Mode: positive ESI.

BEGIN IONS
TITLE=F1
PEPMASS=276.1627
77.0372 81 C6H5+ (loss of C10H17NO3)
79.0546 33
83.0698 34
84.0822 43 C5H10N+ (loss of C11H12O3)
105.0335 43 C7H5O+ (loss of C9H17NO2)
110.0576 46 C6H8NO+ (loss of C10H14O2)
110.0933 33
112.0743 38
117.0667 54
121.1002 49 C9H13+ (loss of C7H9NO3)
123.0432 999 C7H7O2+ (loss of C9H15NO)
124.0463 40
131.0484 34
138.0911 658 C8H12NO+ (loss of C8H10O2)
138.1271 49 C9H16N+ (loss of C7H6O3)
139.0960 84
140.1068 33
143.0831 47 C11H11+ (loss of C5H11NO3)
149.0624 31
154.1221 60 C9H16NO+ (loss of C7H6O2)
159.1155 41 C12H15+ (loss of C4H7NO3)
163.0273 29
205.1049 35
245.0784 34
276.1598 107 C16H22NO3+ (precursor)
END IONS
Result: Tentative composition C16H22NO3+. This scan alone may not settle the call. Confidence 0.70. Retention time: 254 s.
Structure candidates for C16H21NO3 [M+H]+, most likely first: O=C(C=CCCc1ccc(O)c(O)c1)N1CCCCC1 (in silico) (12%) | something else (88%)

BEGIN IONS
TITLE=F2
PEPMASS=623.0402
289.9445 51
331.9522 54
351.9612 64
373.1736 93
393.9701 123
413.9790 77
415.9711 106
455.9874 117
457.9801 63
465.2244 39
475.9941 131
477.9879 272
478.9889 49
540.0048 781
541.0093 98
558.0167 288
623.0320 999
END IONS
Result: Likely inorganic or metal-containing ion. This scan alone may not settle the call. Confidence 0.69. Retention time: 257 s.

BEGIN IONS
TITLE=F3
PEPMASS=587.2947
86.0962 33
121.0837 34
166.0830 28
180.0980 27
256.1187 29
283.1439 42
297.1268 95 C22H17O+
299.1392 32
330.1609 30
331.1673 93
343.1656 999
344.1719 189
345.1722 27
346.1916 57
347.1942 27
348.2030 33
360.2072 131
361.2068 56
390.1797 105
391.1772 29
403.1919 72
404.2025 217
405.1997 100
419.2180 109
420.2241 41
421.2339 28
445.1964 137 C28H29O5+ (loss of C5H10N4O)
448.1802 32
462.2021 709
463.2085 668 C28H31O6+ (loss of C5H8N4)
464.2158 368
465.2213 148
466.1864 43
466.2324 67
467.2387 61
587.2882 68 C33H39N4O6+ (precursor)
END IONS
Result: Tentative composition C33H39N4O6+. Likely class: Tetrapyrroles and derivatives. Confidence 0.74. Retention time: 258 s.
Structure candidates for C33H38N4O6 [M+H]+, most likely first: C=CC1=C(C)C(=O)NC1=CC1=NC(=Cc2[nH]c(CC3NC(=O)C(CC)=C3C)c(C)c2CCC(=O)O)C(CCC(=O)O)=C1C (in silico) (10%) | something else (90%)

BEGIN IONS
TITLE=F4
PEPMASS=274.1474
69.0684 65 C5H9+
84.9595 49
86.0953 91 C5H12N+ (loss of C11H8O3)
91.0536 71 C7H7+ (loss of C9H13NO3)
94.0637 27
95.0458 28
98.0964 34
103.0540 39
105.0335 55 C7H5O+ (loss of C9H15NO2)
105.0704 155 C8H9+ (loss of C8H11NO3)
110.0600 27
112.0735 24
115.0537 999 C9H7+ (loss of C7H13NO3)
116.0554 105
119.0483 358 C8H7O+ (loss of C8H13NO2)
122.0958 33
123.0438 409 C7H7O2+ (loss of C9H13NO)
124.1099 39
131.0472 27
133.0634 249 C9H9O+ (loss of C7H11NO2)
143.0481 448 C10H7O+ (loss of C6H13NO2)
147.0431 520 C9H7O2+ (loss of C7H13NO)
148.0448 38
150.0895 63 C9H12NO+ (loss of C7H8O2)
151.0983 134
152.1056 96 C9H14NO+ (loss of C7H6O2)
153.0170 267
161.0588 370 C10H9O2+ (loss of C6H11NO)
171.0446 189 C11H7O2+ (loss of C5H13NO)
173.0494 29
187.0870 23
189.0538 984 C11H9O3+ (loss of C5H11N)
190.0562 98
268.1397 24
END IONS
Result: [M+H]+ of C16H19NO3; best candidate, uncertain: O=C(C=CC=Cc1ccc(O)c(O)c1)N1CCCCC1. Confidence 0.63. Retention time: 260 s.
Structure candidates for C16H19NO3 [M+H]+, most likely first: O=C(C=CC=Cc1ccc(O)c(O)c1)N1CCCCC1 (63%) | O=C(C=CC=Cc1cccc(O)c1O)N1CCCCC1 (in silico) (3%) | something else (34%)

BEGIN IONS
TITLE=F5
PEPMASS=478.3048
120.0814 31
122.0608 54 C7H8NO+
135.0674 39
138.0601 30
152.0706 77 C8H10NO2+
197.1307 32
244.0510 31
269.1020 29
271.1325 33
285.1165 32
299.1388 146
313.1534 35
329.1482 54
330.1577 97
331.1491 35
331.1736 46 C20H27O2S+ (loss of C7H17NO2)
355.1434 37
358.1548 240
359.1592 183
378.2381 41 C25H32NO2+ (loss of C2H12O2S)
380.3334 999 C27H42N+ (loss of H2O4S)
381.3322 290
398.3408 217 C27H44NO+ (loss of SO3)
399.3401 51
END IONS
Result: Tentative composition C27H44NO4S+. Confidence 0.63. Retention time: 267 s.

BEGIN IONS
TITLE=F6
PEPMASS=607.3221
110.0717 32
122.0552 32
124.0771 63
156.0738 29
164.0687 52 C9H10NO2+
180.1016 999 C10H14NO2+
181.1049 113
182.0791 31
183.0870 37
253.0868 31
255.1124 30
258.1110 31
269.1317 45
285.1294 55 C14H21O6+
287.1352 49
299.1350 34
301.1549 251
302.1577 63
303.1696 426
303.3450 39
304.1732 121
305.1548 36
315.1293 31
316.1377 29
317.1494 58
349.1582 34
360.1736 37
413.1495 28
480.2163 31
482.1625 37
482.2369 53 C30H32N3O3+ (loss of C3H11NO4)
483.1858 29
484.2426 101
514.9769 30
END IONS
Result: Likely formula C33H42N4O7 ([M+H]+, ion C33H43N4O7+). Likely class: Tetrapyrroles and derivatives. Confidence 0.86. Retention time: 270 s.

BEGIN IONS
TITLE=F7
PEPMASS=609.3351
110.0686 52
120.0799 55 C8H10N+
122.0595 62 C7H8NO+
124.0753 184 C7H10NO+
135.1162 33
164.0685 36
166.0841 52
180.1010 999 C10H14NO2+
181.1049 211
182.0802 112 C9H12NO3+
287.1386 102
299.1389 35
300.1410 32
301.1539 97
302.1585 58 C14H24NO6+
303.1697 120
304.1711 42
311.0966 56 C12H15N4O6+
317.1430 58 C12H21N4O6+
343.1649 39
395.2275 80
396.2257 33
411.1989 68 C22H27N4O4+ (loss of C11H18O3)
413.2353 156
428.1931 34
429.2017 59
431.2426 52
447.2386 61
449.2542 37
484.2524 36
487.2007 35
493.1919 33
511.1979 40
515.1744 46
529.2170 38
533.1831 38
END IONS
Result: Likely formula C33H44N4O7 ([M+H]+, ion C33H45N4O7+). This scan alone may not settle the call. Confidence 0.76. Retention time: 275 s.
Structure candidates for C33H44N4O7 [M+H]+, most likely first: CCC1=C(C)C(Cc2[nH]c(Cc3[nH]c(CC4NC(=O)C(C)=C4CCO)c(C)c3CCC(=O)O)c(CCC(=O)O)c2C)NC1=O (22%) | CC=C1C(=O)NC(Cc2[nH]c(Cc3[nH]c(=CC4NC(=O)C(C)C4CC)c(=CO)c3CCC(=O)O)c(CCC(=O)O)c2C)C1C (3%) | CCC1C(=O)NC(Cc2[nH]c(Cc3[nH]c(C=C4NC(=O)C(C)C4CC)c(C)c3CCC(=O)O)c(CCC(=O)O)c2C)C1=CO (3%) | something else (72%)

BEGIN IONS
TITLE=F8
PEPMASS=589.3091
297.1243 22
299.1385 63
300.1405 22
301.1533 31
333.1826 48
334.1842 20
343.1651 114
344.1698 23
346.1921 143
347.1970 23
348.2067 224 C22H26N3O+
349.2093 51
392.1966 163
393.2010 47
404.2028 26
405.2022 77
406.2114 196
407.2152 52
419.2244 23
420.2319 23
421.2354 220
422.2422 50
447.2150 88 C28H31O5+ (loss of C5H10N4O)
448.2188 28
450.1989 36
462.2034 70
463.2110 91 C28H31O6+ (loss of C5H10N4)
464.2177 999
465.2240 809 C28H33O6+ (loss of C5H8N4)
466.2313 344
467.2385 94
493.1940 21
511.2055 22
587.2944 29
589.3019 164
END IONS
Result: Tentative composition C33H41N4O6+. Another ion of the same compound would help confirm this. Confidence 0.68. Retention time: 276 s.

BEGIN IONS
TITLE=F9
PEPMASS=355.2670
67.0535 111 C5H7+
71.0860 53 C5H11+
79.0533 152 C6H7+
81.0696 456 C6H9+
85.0268 107 C4H5O2+
85.0643 62 C5H9O+
91.0536 80 C7H7+
93.0692 101 C7H9+
95.0858 999 C7H11+
105.0690 259 C8H9+
107.0849 146 C8H11+
109.0998 159 C8H13+
117.0773 53
119.0855 195 C9H11+
120.0936 53
121.0990 207 C9H13+
130.0770 66
131.0866 144 C10H11+
131.9775 54
133.1008 165 C10H13+
135.1160 130 C10H15+
137.1327 290 C10H17+
145.0984 160
147.1163 284 C11H15+
149.1356 56
153.0894 63 C9H13O2+
159.1162 309 C12H15+ (loss of C12H20O2)
161.1335 153 C12H17+ (loss of C12H18O2)
163.1449 114
166.0856 64
175.1448 69
187.1078 75
193.1184 77
197.1360 72
199.1447 98 C15H19+ (loss of C9H16O2)
227.1408 53 C16H19O+ (loss of C8H16O)
END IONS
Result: Tentative composition C24H35O2+. Confidence 0.66. Retention time: 280 s.

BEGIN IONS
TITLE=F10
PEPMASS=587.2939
297.1227 56
299.1386 29
331.1679 42 C23H23O2+
343.1635 48
344.1753 119 C22H22N3O+
345.1794 29
346.1903 113 C22H24N3O+
347.1941 31
360.2063 205 C23H26N3O+
361.2084 66
390.1808 165
391.1823 42
403.1904 88 C26H27O4+ (loss of C7H12N4O2)
404.1967 231
405.2000 78
418.2131 37
419.2202 180
420.2236 53
445.2001 56 C28H29O5+ (loss of C5H10N4O)
446.2029 31
462.2020 999
463.2080 905 C28H31O6+ (loss of C5H8N4)
464.2147 404
465.2198 93
END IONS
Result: Tentative composition C33H39N4O6+. Likely class: Tetrapyrroles and derivatives. Confidence 0.74. Retention time: 283 s.
Structure candidates for C33H38N4O6 [M+H]+, most likely first: C=CC1=C(C)C(=O)NC1=CC1=NC(=Cc2[nH]c(CC3NC(=O)C(CC)=C3C)c(C)c2CCC(=O)O)C(CCC(=O)O)=C1C (in silico) (10%) | something else (90%)

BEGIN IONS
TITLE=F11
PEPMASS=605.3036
148.0750 218 C9H10NO+
149.0706 25
166.0860 999 C9H12NO2+
167.0893 66
168.0935 31
180.1030 83 C10H14NO2+
271.1441 75
273.1608 147
274.1620 25
287.1351 26
289.1541 85
291.1685 223 C16H23N2O3+
292.1733 49
297.1218 29
299.1379 38
301.1573 48 C22H21O+
303.1742 22
305.1464 45
341.1491 22
345.1468 29
357.1468 50
450.2070 34
463.2072 25
478.1967 55
480.2164 31
482.2256 46
483.2356 23
END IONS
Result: Likely formula C33H40N4O7 ([M+H]+, ion C33H41N4O7+). Likely class: Tetrapyrroles and derivatives. Confidence 0.85. Retention time: 286 s.

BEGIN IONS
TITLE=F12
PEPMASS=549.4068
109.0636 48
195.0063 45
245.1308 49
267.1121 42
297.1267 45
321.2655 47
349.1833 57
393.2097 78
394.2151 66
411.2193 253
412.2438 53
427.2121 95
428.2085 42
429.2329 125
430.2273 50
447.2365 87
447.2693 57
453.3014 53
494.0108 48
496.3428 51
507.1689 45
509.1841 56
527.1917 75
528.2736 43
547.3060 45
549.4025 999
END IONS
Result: Tentative composition C30H53N4O5+. This scan alone may not settle the call. Retention time: 288 s.

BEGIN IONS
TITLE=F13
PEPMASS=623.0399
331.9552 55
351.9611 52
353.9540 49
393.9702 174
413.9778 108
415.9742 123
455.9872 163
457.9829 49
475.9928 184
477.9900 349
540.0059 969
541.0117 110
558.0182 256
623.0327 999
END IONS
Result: Likely inorganic or metal-containing ion. This scan alone may not settle the call. Confidence 0.73. Retention time: 288 s.

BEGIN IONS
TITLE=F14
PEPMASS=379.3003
67.0532 281 C5H7+
72.0812 408 C4H10N+
79.0540 188 C6H7+
81.0686 451 C6H9+
91.0529 252 C7H7+
95.0847 198 C7H11+
105.0683 260 C8H9+
109.0995 334 C8H13+
117.0706 222 C9H9+
119.0853 326 C9H11+
121.1016 176 C9H13+
129.0681 277 C10H9+
131.0832 304 C10H11+
133.0642 203 C9H9O+
135.0798 236 C9H11O+
143.0864 176 C11H11+
147.0800 999 C10H11O+
149.0586 264 C9H9O2+
151.0748 370 C9H11O2+
161.0957 307 C11H13O+
163.0756 690 C10H11O2+
164.0731 223
175.0757 448 C11H11O2+
175.1108 563 C12H15O+
176.0753 172
185.0966 315 C13H13O+ (loss of C9H26N2O2)
189.0931 183
189.1279 184 C13H17O+ (loss of C9H22N2O2)
191.1063 183 C12H15O2+ (loss of C10H24N2O)
203.1059 279 C13H15O2+ (loss of C9H24N2O)
227.1790 256
245.1894 440 C17H25O+ (loss of C5H14N2O2)
273.1829 318
344.2587 752 C22H34NO2+ (loss of H2O + NH3)
345.2597 222
361.2862 537 C22H37N2O2+ (loss of H2O)
END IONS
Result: Tentative composition C22H39N2O3+. Confidence 0.54. Retention time: 290 s.

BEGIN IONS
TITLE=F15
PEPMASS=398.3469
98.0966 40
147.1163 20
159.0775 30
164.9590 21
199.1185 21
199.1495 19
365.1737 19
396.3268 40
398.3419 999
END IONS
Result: Ion formula C27H44NO+; adduct and structure open. This scan alone may not settle the call. Retention time: 293 s.

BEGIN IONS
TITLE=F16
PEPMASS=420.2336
93.0678 35
107.0831 43 C8H11+
124.0732 42 C7H10NO+
130.0645 161 C9H8N+
136.0730 63 C8H10NO+
147.1146 47 C11H15+
157.0999 40
166.0841 185 C9H12NO2+
171.1158 35
175.1457 40
180.1018 49 C10H14NO2+
181.1058 44
187.1489 42 C14H19+
211.1450 37
235.1267 45
236.1317 34
243.1355 44 C16H19O2+ (loss of C9H11N3O)
249.1419 51
263.2345 43
277.1343 97 C18H17N2O+ (loss of C7H13NO2)
280.1205 52
295.1443 999
296.1465 187
297.1538 35
385.3083 43
END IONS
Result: Tentative composition C25H30N3O3+. Confidence 0.61. Retention time: 306 s.

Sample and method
Source: Homo sapiens
Instrument: maXis
Preparation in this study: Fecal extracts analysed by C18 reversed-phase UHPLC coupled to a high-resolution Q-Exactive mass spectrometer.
Material: feces
Clinical group: Crohn's disease
Data set: IBD Severity Part 2 Human Samples
Accession: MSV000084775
